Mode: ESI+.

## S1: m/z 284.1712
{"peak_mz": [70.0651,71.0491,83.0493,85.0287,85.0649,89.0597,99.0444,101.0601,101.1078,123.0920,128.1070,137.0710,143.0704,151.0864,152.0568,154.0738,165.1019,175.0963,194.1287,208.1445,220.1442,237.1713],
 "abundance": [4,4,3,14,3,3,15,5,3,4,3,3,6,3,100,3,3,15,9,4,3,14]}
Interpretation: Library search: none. No confident formula. It comes off at 2.2 min.

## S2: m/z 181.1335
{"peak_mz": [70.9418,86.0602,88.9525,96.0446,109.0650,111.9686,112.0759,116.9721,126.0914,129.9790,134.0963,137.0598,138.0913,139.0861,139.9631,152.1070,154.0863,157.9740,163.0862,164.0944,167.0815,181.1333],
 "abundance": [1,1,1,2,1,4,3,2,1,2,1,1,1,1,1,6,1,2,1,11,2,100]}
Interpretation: Ion formula probably C10H17N2O+. It comes off at 2.3 min.

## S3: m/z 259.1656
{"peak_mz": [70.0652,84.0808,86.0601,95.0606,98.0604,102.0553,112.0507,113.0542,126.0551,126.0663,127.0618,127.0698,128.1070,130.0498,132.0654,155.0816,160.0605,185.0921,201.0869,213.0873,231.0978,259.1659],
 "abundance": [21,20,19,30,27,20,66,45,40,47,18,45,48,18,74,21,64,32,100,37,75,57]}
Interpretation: Ion formula probably C12H23N2O4+. (p = 0.63). It comes off at 1.1 min.
Assigned peaks: 70.0652 C4H8N+; 84.0808 C5H10N+; 86.0601 C4H8NO+; 95.0606 C5H7N2+; 98.0604 C5H8NO+; 102.0553 C4H8NO2+; 126.0551 C6H8NO2+; 128.1070 C7H14NO+; 130.0498 C5H8NO3+; 132.0654 C5H10NO3+; 155.0816 C7H11N2O2+; 160.0605 C6H10NO4+; 185.0921 C8H13N2O3+; 201.0869 C8H13N2O4+; 259.1659 C12H23N2O4+ precursor

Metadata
Source given for the study: Cyanobacteria
Acquired on: Q Exactive
Study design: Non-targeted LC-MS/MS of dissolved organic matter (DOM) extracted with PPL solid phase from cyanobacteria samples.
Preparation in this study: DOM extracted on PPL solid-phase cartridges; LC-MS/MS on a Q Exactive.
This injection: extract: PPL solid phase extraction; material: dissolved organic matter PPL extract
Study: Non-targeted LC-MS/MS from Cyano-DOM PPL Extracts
